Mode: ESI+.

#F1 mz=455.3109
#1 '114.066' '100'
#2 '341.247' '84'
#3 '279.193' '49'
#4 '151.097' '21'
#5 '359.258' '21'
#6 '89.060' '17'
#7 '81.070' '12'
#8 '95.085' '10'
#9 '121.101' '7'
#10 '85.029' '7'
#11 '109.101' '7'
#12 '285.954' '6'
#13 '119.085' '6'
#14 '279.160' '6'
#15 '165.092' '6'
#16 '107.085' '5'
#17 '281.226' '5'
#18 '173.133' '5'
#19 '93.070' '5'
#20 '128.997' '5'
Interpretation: Fragments with one fitting formula: 173.133 C13H17+, 165.092 C10H13O2+, 121.101 C9H13+, 119.085 C9H11+, 109.101 C8H13+, 107.085 C8H11+, 95.085 C7H11+, 93.070 C7H9+, 89.060 C4H9O2+, 85.029 C4H5O2+, 81.070 C6H9+. Often a marker: 89.060 (polyethylene glycol unit); isomers are possible. No confident formula. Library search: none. Retention time: 4.6 min.

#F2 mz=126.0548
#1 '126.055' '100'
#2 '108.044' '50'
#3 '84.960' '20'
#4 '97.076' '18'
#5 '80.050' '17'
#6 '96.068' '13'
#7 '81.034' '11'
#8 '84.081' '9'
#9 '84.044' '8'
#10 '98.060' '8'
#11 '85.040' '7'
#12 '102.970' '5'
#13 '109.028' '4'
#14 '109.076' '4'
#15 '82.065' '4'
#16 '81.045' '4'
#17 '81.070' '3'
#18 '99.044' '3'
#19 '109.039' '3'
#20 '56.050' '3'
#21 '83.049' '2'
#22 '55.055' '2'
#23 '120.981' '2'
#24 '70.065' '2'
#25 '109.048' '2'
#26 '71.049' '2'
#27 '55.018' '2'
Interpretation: Likely formula C6H7NO2 ([M+H]+, ion C6H8NO2+). Confidence 0.87. Retention time: 4.6 min.
Peaks:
- m/z 126.055 C6H8NO2+ (precursor)
- m/z 109.028 C6H5O2+ (NH3 lost)
- m/z 108.044 C6H6NO+ (H2O lost)
- m/z 99.044 C5H7O2+ (HCN lost)
- m/z 98.060 C5H8NO+ (CO lost)
- m/z 84.044 C4H6NO+ (C2H2O lost)
- m/z 83.049 C5H7O+ (HNCO lost)
- m/z 82.065 C5H8N+ (CO2 lost)
- m/z 81.034 C5H5O+ (CH3NO lost)
- m/z 80.050 C5H6N+ (CH2O2 lost)
- m/z 71.049 C4H7O+ (C2HNO lost)
- m/z 70.065 C4H8N+ (C2O2 lost)
- m/z 56.050 C3H6N+ (C3H2O2 lost)
- m/z 55.055 C4H7+ (C2HNO2 lost)
- m/z 55.018 C3H3O+ (C3H5NO lost)

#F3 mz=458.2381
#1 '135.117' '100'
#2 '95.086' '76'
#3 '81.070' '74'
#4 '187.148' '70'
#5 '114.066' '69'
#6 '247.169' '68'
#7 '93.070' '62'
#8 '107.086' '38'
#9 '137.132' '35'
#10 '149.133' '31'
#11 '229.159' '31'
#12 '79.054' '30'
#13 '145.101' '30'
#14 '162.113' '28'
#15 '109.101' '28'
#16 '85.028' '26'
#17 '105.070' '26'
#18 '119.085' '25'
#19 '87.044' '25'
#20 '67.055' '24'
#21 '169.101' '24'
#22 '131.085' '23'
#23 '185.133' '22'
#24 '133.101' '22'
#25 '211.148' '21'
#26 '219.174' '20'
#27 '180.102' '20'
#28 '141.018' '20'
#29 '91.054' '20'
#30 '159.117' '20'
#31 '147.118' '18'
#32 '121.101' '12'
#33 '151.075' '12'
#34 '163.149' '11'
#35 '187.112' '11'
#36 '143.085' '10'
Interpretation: Best ion formula, uncertain: C22H36NO9+. Confidence 0.63. Retention time: 4.6 min.
Peaks:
- m/z 247.169 C16H23O2+
- m/z 229.159 C16H21O+
- m/z 219.174 C15H23O+
- m/z 211.148 C16H19+
- m/z 187.148 C14H19+
- m/z 187.112 C13H15O+
- m/z 185.133 C14H17+
- m/z 180.102 C10H14NO2+
- m/z 169.101 C13H13+
- m/z 163.149 C12H19+
- m/z 162.113 C7H16NO3+
- m/z 159.117 C12H15+
- m/z 151.075 C9H11O2+
- m/z 149.133 C11H17+
- m/z 147.118 C11H15+
- m/z 145.101 C11H13+
- m/z 143.085 C11H11+
- m/z 141.018 C6H5O4+
- m/z 137.132 C10H17+
- m/z 135.117 C10H15+
- m/z 133.101 C10H13+
- m/z 131.085 C10H11+
- m/z 121.101 C9H13+
- m/z 119.085 C9H11+
- m/z 109.101 C8H13+
- m/z 107.086 C8H11+
- m/z 105.070 C8H9+
- m/z 95.086 C7H11+
- m/z 93.070 C7H9+
- m/z 91.054 C7H7+
- m/z 87.044 C4H7O2+
- m/z 85.028 C4H5O2+
- m/z 81.070 C6H9+
- m/z 79.054 C6H7+
- m/z 67.055 C5H7+

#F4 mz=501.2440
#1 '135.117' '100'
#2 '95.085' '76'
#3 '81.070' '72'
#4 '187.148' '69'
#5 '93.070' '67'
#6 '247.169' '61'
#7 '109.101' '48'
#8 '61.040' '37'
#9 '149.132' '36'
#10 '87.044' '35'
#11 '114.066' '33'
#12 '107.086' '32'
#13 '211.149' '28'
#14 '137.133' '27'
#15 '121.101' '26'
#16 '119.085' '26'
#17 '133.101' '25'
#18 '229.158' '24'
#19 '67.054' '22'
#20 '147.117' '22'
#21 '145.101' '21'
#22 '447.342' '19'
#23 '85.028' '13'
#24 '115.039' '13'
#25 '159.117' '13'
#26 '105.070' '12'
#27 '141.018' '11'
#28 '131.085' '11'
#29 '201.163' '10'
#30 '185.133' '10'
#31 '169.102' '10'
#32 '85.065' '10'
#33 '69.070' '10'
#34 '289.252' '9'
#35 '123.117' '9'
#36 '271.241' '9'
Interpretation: Best ion formula, uncertain: C26H38NaO8+. Another ion of the same compound would help confirm this. Confidence 0.57. Retention time: 4.6 min.
Peaks:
- m/z 289.252 C20H33O+
- m/z 271.241 C20H31+
- m/z 247.169 C16H23O2+
- m/z 229.158 C16H21O+
- m/z 211.149 C16H19+
- m/z 201.163 C15H21+
- m/z 187.148 C14H19+
- m/z 185.133 C14H17+
- m/z 169.102 C13H13+
- m/z 159.117 C12H15+
- m/z 149.132 C11H17+
- m/z 147.117 C11H15+
- m/z 145.101 C11H13+
- m/z 141.018 C6H5O4+
- m/z 137.133 C10H17+
- m/z 135.117 C10H15+
- m/z 133.101 C10H13+
- m/z 131.085 C10H11+
- m/z 123.117 C9H15+
- m/z 121.101 C9H13+
- m/z 119.085 C9H11+
- m/z 115.039 C5H7O3+
- m/z 109.101 C8H13+
- m/z 107.086 C8H11+
- m/z 105.070 C8H9+
- m/z 95.085 C7H11+
- m/z 93.070 C7H9+
- m/z 87.044 C4H7O2+
- m/z 85.065 C5H9O+
- m/z 85.028 C4H5O2+
- m/z 81.070 C6H9+
- m/z 69.070 C5H9+
- m/z 67.054 C5H7+

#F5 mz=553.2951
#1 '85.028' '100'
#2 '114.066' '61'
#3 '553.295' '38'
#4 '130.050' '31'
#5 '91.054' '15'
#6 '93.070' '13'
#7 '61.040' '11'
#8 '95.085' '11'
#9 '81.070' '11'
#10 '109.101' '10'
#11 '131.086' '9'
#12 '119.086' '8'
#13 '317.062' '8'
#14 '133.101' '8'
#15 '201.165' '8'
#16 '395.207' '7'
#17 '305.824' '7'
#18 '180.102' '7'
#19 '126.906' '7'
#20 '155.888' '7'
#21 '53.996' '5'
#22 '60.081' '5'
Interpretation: Fragments with one fitting formula: 133.101 C10H13+, 131.086 C10H11+, 130.050 C5H8NO3+, 119.086 C9H11+, 114.066 C4H8N3O+, 109.101 C8H13+, 95.085 C7H11+, 93.070 C7H9+, 91.054 C7H7+, 85.028 C4H5O2+, 81.070 C6H9+, 60.081 C3H10N+. Often a marker: 91.054 (benzyl or tropylium), 85.028 (the acylcarnitine marker); isomers are possible. No confident formula. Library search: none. Retention time: 4.6 min.

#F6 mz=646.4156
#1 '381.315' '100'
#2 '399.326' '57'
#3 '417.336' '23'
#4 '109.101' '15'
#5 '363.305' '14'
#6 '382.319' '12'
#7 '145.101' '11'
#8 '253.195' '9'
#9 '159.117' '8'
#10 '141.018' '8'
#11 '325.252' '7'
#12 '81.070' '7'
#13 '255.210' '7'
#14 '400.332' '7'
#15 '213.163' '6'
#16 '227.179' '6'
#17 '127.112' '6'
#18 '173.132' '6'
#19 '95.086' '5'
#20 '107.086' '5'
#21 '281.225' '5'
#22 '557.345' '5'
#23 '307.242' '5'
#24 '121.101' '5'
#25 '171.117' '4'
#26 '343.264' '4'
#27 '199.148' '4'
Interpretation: Likely formula C33H56O11 ([M+NH4]+, ion C33H60NO11+). Retention time: 4.7 min.

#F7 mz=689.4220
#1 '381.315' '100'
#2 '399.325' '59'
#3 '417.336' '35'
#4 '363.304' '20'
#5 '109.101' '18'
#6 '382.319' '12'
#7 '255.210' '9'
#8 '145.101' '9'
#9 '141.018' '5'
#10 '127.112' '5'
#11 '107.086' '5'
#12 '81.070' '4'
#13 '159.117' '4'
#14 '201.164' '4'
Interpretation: Fragments with one fitting formula: 145.101 C11H13+, 127.112 C8H15O+, 109.101 C8H13+. Tentative formulas, best first: C37H62NaO10+ (score 0.21, explains 100%). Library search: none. Retention time: 4.7 min.

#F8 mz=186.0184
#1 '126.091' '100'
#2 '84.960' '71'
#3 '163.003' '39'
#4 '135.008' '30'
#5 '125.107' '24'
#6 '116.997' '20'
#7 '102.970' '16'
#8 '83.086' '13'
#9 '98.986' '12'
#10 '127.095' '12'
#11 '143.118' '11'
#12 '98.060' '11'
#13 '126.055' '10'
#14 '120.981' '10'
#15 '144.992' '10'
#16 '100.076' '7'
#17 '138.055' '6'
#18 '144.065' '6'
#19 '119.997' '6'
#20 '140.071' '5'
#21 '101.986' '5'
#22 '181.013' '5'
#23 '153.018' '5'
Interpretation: No confident formula. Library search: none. Retention time: 4.7 min.

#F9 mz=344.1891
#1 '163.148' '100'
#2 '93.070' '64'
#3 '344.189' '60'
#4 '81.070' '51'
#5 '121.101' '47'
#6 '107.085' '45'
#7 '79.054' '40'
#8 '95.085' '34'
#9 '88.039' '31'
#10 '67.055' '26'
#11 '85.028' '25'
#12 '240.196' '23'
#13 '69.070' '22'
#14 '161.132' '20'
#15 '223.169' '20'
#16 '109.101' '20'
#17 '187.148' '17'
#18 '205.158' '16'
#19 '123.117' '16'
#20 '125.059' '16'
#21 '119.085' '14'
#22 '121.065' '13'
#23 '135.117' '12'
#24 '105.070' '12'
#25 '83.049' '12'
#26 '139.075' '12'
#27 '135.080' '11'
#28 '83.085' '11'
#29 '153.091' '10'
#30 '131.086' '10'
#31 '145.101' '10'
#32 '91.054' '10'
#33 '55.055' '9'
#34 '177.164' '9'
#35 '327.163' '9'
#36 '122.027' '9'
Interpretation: Likely formula C17H29NO4S ([M+H]+, ion C17H30NO4S+). Confidence 0.73. Retention time: 4.7 min.
Peaks:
- m/z 344.189 C17H30NO4S+ (precursor)
- m/z 327.163 C17H27O4S+ (NH3 lost)
- m/z 240.196 C14H26NO2+
- m/z 223.169 C14H23O2+
- m/z 205.158 C14H21O+
- m/z 187.148 C14H19+
- m/z 177.164 C13H21+
- m/z 163.148 C12H19+
- m/z 161.132 C12H17+
- m/z 153.091 C9H13O2+
- m/z 145.101 C11H13+
- m/z 139.075 C8H11O2+
- m/z 135.117 C10H15+
- m/z 135.080 C9H11O+
- m/z 131.086 C10H11+
- m/z 125.059 C7H9O2+
- m/z 123.117 C9H15+
- m/z 122.027 C3H8NO2S+
- m/z 121.101 C9H13+
- m/z 121.065 C8H9O+
- m/z 119.085 C9H11+
- m/z 109.101 C8H13+
- m/z 107.085 C8H11+
- m/z 105.070 C8H9+
- m/z 95.085 C7H11+
- m/z 93.070 C7H9+
- m/z 91.054 C7H7+
- m/z 88.039 C3H6NO2+
- m/z 85.028 C4H5O2+
- m/z 83.085 C6H11+
- m/z 83.049 C5H7O+
- m/z 81.070 C6H9+
- m/z 79.054 C6H7+
- m/z 69.070 C5H9+
- m/z 67.055 C5H7+
- m/z 55.055 C4H7+

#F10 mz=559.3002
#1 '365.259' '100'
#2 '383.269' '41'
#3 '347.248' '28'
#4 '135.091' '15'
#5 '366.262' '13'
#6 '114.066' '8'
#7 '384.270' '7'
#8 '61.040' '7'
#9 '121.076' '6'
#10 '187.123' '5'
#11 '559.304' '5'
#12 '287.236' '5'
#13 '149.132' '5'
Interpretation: Best ion formula, uncertain: C30H43N2O8+. Confidence 0.68. Retention time: 4.7 min.
Peaks:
- m/z 559.304 C30H43N2O8+ (precursor)
- m/z 383.269 C24H35N2O2+
- m/z 365.259 C24H33N2O+
- m/z 347.248 C24H31N2+
- m/z 287.236 C20H31O+
- m/z 187.123 C12H15N2+
- m/z 149.132 C11H17+
- m/z 135.091 C8H11N2+
- m/z 121.076 C7H9N2+

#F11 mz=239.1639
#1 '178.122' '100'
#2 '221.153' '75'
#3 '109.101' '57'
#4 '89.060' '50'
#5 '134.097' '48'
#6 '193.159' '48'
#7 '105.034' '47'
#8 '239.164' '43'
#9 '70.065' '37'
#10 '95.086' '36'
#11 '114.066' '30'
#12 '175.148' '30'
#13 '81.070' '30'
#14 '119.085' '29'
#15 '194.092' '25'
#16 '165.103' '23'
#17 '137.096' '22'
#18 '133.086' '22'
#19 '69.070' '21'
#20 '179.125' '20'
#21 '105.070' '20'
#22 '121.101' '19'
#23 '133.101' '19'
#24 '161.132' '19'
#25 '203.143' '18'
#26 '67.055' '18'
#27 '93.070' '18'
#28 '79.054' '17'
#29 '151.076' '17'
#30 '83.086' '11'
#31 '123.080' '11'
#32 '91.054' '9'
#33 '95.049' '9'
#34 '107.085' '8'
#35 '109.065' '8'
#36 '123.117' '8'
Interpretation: Losses from the precursor: H2O to 221.153, 2 H2O to 203.143, CH2O2 to 193.159, CH2O2 + H2O to 175.148. Fragments with one fitting formula: 165.103 C9H13N2O+, 161.132 C12H17+, 133.101 C10H13+, 123.117 C9H15+, 121.101 C9H13+, 119.085 C9H11+, 109.101 C8H13+, 109.065 C7H9O+, 107.085 C8H11+, 105.070 C8H9+, 95.086 C7H11+, 93.070 C7H9+, 91.054 C7H7+, 89.060 C4H9O2+, 83.086 C6H11+, 81.070 C6H9+, 79.054 C6H7+, 69.070 C5H9+, 67.055 C5H7+. Often a marker: 89.060 (polyethylene glycol unit); isomers are possible. No confident formula. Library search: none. Retention time: 4.7 min.

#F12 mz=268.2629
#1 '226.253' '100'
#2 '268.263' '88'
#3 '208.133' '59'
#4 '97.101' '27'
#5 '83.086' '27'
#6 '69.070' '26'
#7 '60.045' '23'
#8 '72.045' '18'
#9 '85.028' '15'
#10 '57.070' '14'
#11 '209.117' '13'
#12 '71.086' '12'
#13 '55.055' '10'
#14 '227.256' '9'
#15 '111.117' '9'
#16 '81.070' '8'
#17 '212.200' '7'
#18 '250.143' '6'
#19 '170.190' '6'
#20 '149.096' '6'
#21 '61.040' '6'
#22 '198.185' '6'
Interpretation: Best ion formula, uncertain: C17H34NO+. Confidence 0.83. Retention time: 4.7 min.
Peaks:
- m/z 268.263 C17H34NO+ (precursor)
- m/z 226.253 C15H32N+ (C2H2O lost)
- m/z 212.200 C13H26NO+ (C4H8 lost)
- m/z 198.185 C12H24NO+ (C5H10 lost)
- m/z 170.190 C11H24N+ (C6H10O lost)
- m/z 111.117 C8H15+
- m/z 97.101 C7H13+
- m/z 83.086 C6H11+
- m/z 81.070 C6H9+
- m/z 72.045 C3H6NO+
- m/z 71.086 C5H11+
- m/z 69.070 C5H9+
- m/z 60.045 C2H6NO+
- m/z 57.070 C4H9+
- m/z 55.055 C4H7+

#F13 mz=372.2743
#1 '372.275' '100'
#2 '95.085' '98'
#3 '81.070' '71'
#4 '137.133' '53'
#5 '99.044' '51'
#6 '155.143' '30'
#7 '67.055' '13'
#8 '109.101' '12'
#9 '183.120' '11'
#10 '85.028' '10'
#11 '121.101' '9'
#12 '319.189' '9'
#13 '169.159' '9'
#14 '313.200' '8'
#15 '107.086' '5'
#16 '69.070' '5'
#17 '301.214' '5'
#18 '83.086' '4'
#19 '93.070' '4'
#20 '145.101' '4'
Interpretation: Composition C20H38NO5+; not identified further. A better scan would help confirm this. Confidence 0.94. Retention time: 4.7 min.
Peaks:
- m/z 372.275 C20H38NO5+ (precursor)
- m/z 313.200 C17H29O5+ (C3H9N lost)
- m/z 169.159 C11H21O+
- m/z 155.143 C10H19O+
- m/z 145.101 C11H13+
- m/z 137.133 C10H17+
- m/z 121.101 C9H13+
- m/z 109.101 C8H13+
- m/z 107.086 C8H11+
- m/z 99.044 C5H7O2+
- m/z 95.085 C7H11+
- m/z 93.070 C7H9+
- m/z 85.028 C4H5O2+
- m/z 83.086 C6H11+
- m/z 81.070 C6H9+
- m/z 69.070 C5H9+
- m/z 67.055 C5H7+

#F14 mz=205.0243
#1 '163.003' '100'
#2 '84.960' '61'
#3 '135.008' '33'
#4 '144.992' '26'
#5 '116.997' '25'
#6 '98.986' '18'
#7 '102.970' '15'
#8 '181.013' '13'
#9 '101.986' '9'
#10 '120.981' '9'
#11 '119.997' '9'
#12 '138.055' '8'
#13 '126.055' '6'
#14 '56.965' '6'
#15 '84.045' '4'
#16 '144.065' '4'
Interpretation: Likely calcium adduct ion: CaC3H9N4O4+. Confidence 0.82. Retention time: 4.7 min.

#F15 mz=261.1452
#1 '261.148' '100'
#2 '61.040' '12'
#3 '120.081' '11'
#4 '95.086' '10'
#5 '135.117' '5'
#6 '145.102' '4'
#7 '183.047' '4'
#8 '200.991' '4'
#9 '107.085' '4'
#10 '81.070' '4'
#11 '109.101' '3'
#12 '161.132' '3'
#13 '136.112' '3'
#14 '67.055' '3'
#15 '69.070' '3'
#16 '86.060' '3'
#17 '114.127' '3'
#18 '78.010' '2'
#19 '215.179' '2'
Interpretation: Fragments with one fitting formula: 161.132 C12H17+, 135.117 C10H15+, 114.127 C7H16N+, 109.101 C8H13+, 107.085 C8H11+, 95.086 C7H11+, 86.060 C4H8NO+, 81.070 C6H9+, 69.070 C5H9+, 67.055 C5H7+. Tentative formulas, best first: C11H21N2O5+ (score 0.13, explains 75%). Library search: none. Retention time: 4.7 min.

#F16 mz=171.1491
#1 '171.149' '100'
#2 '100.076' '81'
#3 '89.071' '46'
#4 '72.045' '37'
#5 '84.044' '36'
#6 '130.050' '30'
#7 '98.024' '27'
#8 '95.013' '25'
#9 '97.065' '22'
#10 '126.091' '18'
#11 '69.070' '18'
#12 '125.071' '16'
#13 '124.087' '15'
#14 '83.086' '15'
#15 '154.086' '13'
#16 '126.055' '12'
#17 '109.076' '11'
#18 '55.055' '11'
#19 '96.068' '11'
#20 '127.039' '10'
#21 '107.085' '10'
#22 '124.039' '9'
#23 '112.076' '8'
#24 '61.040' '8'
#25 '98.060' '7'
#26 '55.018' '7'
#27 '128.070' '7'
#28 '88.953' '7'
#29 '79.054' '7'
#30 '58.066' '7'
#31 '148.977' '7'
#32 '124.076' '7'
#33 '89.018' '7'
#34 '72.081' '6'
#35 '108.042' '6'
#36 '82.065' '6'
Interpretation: Likely formula C9H18N2O ([M+H]+, ion C9H19N2O+). Confidence 0.82. Retention time: 4.7 min.
Peaks:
- m/z 171.149 C9H19N2O+ (precursor)
- m/z 126.091 C7H12NO+ (C2H7N lost)
- m/z 112.076 C6H10NO+ (C3H9N lost)
- m/z 109.076 C6H9N2+ (C3H10O lost)
- m/z 107.085 C8H11+ (CH8N2O lost)
- m/z 100.076 C5H10NO+ (C4H9N lost)
- m/z 98.060 C5H8NO+ (C4H11N lost)
- m/z 97.065 C6H9O+ (C3H10N2 lost)
- m/z 89.071 C3H9N2O+ (C6H10 lost)
- m/z 84.044 C4H6NO+ (C5H13N lost)
- m/z 83.086 C6H11+ (C3H8N2O lost)
- m/z 82.065 C5H8N+ (C4H11NO lost)
- m/z 79.054 C6H7+ (C3H12N2O lost)
- m/z 72.081 C4H10N+ (C5H9NO lost)
- m/z 72.045 C3H6NO+ (C6H13N lost)
- m/z 69.070 C5H9+
- m/z 58.066 C3H8N+
- m/z 55.055 C4H7+
- m/z 55.018 C3H3O+

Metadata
Organism or sample type: Homo sapiens
Instrument: Q Exactive
Material: urine
Clinical group: type 1 diabetes, overweight
Method: C18 RP-UHPLC, positive mode, Q Exactive
Data set: IIN - Seed Urine Data
Repository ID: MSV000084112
